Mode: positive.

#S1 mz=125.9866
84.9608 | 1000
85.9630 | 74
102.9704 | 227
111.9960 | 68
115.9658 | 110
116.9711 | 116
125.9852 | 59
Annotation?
Likely inorganic or metal-containing ion. Estimated probability 0.80. Retention 9.1 min.

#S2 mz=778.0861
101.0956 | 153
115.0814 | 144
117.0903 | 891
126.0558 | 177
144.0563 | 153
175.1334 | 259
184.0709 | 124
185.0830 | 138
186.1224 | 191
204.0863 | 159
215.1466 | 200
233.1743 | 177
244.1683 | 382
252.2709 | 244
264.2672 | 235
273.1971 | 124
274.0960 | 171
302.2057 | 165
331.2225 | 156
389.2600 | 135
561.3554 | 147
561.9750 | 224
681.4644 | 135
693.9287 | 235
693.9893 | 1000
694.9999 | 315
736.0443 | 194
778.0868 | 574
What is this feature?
No formula scored well. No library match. Retention 12.1 min.

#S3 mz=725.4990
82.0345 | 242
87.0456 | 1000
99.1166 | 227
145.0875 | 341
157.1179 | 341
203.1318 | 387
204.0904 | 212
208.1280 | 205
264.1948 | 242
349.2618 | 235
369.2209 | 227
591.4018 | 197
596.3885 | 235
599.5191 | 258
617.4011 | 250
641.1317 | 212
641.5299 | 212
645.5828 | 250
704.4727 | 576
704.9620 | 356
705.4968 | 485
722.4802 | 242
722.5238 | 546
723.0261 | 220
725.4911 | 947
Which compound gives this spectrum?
Precursor loses HF to 705.4968. No formula scored well. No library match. Retention 12.2 min.

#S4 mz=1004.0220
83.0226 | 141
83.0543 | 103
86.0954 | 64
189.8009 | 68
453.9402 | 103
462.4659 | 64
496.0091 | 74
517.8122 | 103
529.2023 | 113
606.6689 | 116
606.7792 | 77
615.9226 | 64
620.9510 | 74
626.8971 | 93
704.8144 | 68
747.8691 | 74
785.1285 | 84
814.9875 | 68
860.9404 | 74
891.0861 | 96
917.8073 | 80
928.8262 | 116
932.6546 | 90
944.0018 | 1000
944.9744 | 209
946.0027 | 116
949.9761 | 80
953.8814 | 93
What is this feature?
Precursor loses C2H4O2 to 944.0018. No formula scored well. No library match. Retention 3.1 min.

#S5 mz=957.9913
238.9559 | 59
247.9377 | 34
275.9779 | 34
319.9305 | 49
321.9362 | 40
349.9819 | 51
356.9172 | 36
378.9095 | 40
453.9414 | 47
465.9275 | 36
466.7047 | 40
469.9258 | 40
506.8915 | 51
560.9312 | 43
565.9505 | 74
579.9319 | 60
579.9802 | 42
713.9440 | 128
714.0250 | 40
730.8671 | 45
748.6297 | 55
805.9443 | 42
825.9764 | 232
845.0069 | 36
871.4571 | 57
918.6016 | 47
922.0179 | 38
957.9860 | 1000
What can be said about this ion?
Precursor loses HCl to 922.0179. No formula scored well. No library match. Retention 15.0 min.

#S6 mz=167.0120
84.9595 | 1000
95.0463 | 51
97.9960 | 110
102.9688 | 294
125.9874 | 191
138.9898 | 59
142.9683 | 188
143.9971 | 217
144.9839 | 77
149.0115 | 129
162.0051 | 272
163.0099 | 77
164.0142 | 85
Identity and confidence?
Likely inorganic or metal-containing ion. Estimated probability 0.80. Retention 9.7 min.

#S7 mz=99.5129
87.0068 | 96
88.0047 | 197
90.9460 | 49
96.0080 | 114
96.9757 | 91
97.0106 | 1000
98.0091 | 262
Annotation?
No formula scored well. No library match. Retention 10.5 min.

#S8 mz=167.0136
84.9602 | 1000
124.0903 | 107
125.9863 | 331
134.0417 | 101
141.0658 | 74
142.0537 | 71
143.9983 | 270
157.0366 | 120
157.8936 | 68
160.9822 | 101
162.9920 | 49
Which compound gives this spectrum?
Likely manganese adduct ion: MnC6H10NO+. Estimated probability 0.63. Retention 9.0 min.

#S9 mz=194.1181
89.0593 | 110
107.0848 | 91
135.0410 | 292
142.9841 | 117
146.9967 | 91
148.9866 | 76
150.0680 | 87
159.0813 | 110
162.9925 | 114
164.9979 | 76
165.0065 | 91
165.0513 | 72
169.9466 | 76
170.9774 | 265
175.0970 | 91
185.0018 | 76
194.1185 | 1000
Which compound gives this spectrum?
Ion formula probably C11H16NO2+. Retention 14.8 min.

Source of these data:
Instrument: maXis
Run type: blank
Dataset: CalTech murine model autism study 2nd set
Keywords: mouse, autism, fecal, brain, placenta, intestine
